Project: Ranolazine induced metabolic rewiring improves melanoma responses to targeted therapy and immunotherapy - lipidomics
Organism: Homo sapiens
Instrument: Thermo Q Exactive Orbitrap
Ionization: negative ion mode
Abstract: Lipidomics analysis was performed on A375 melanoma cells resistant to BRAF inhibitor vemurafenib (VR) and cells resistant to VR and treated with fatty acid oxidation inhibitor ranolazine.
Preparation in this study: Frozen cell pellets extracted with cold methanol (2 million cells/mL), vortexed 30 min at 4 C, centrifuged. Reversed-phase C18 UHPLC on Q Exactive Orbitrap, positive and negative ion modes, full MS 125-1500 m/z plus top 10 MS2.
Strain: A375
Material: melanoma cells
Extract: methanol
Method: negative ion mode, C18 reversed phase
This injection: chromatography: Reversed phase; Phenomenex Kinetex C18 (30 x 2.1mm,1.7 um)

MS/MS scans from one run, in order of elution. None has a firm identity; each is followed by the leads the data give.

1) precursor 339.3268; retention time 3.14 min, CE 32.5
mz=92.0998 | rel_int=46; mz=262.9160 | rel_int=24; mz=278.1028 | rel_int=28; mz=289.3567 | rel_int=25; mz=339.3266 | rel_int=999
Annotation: Tentative composition C22H43O2-.

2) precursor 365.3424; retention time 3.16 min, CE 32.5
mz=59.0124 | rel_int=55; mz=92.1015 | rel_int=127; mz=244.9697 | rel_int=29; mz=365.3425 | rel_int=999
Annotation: Tentative composition C24H45O2-. This scan alone may not settle the call.

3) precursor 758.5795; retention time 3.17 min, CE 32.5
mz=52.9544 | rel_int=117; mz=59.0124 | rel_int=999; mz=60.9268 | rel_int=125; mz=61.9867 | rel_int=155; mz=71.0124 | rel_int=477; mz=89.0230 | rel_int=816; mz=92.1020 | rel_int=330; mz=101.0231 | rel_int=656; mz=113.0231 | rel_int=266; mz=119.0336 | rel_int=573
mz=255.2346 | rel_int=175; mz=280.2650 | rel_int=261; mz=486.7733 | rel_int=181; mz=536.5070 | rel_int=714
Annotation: Tentative composition C42H80NO10-. This scan alone may not settle the call.

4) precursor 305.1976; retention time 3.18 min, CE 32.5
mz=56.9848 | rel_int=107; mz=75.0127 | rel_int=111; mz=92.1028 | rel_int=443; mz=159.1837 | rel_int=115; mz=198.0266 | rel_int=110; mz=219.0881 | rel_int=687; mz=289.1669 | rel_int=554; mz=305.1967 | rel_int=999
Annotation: Tentative composition C15H29O6-. This scan alone may not settle the call.

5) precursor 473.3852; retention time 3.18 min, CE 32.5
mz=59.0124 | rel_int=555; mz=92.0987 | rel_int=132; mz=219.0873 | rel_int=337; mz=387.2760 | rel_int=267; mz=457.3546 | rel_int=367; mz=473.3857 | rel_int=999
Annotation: Tentative composition C27H53O6-. This scan alone may not settle the call.

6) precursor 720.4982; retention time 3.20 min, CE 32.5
mz=59.0125 | rel_int=60; mz=78.9575 | rel_int=159; mz=92.0975 | rel_int=72; mz=92.1034 | rel_int=75; mz=120.0311 | rel_int=35; mz=140.0109 | rel_int=119 | id=C2H7NO4P-; mz=155.0878 | rel_int=37; mz=196.0377 | rel_int=85 | id=C5H11NO5P-; mz=239.2388 | rel_int=62 | id=C16H31O-; mz=257.2274 | rel_int=250 | id=C19H29-
mz=301.2178 | rel_int=999 | id=C20H29O2-; mz=303.2318 | rel_int=46 | id=C20H31O2-; mz=337.3885 | rel_int=46; mz=436.2840 | rel_int=144 | id=C21H43NO6P-
Annotation: A weak lead: PE O-36:6, C41H72NO7P, [M-H]-. Confidence 0.51.

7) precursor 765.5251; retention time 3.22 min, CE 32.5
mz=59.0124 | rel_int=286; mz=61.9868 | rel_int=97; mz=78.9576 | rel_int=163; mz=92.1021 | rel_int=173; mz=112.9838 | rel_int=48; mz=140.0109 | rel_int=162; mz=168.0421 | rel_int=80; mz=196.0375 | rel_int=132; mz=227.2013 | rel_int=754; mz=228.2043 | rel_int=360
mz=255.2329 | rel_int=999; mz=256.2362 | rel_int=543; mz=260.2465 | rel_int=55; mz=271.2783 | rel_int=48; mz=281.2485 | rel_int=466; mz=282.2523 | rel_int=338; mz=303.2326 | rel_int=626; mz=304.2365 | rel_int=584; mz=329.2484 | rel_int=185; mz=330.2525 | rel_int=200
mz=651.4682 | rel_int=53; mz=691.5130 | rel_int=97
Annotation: Likely the lipid PE 38:5 (C43H76NO8P, [M-H]-). The selected precursor is its M+1 isotope peak. Confidence 0.77. The spectrum may be mixed.

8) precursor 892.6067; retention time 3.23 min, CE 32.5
mz=78.9578 | rel_int=136; mz=92.0980 | rel_int=159; mz=103.0275 | rel_int=110; mz=162.9699 | rel_int=102; mz=202.1111 | rel_int=104; mz=225.9752 | rel_int=101 | id=C4H5NO8P-; mz=255.2339 | rel_int=172; mz=281.2483 | rel_int=999 | id=C18H33O2-; mz=285.2569 | rel_int=141; mz=324.1600 | rel_int=105 | id=C20H22NO3-
mz=329.2473 | rel_int=510 | id=C22H33O2-; mz=339.3279 | rel_int=124; mz=364.6939 | rel_int=112; mz=376.1253 | rel_int=91; mz=684.6983 | rel_int=127
Annotation: Tentative composition C50H87NO10P-. This scan alone may not settle the call. Confidence 0.70.
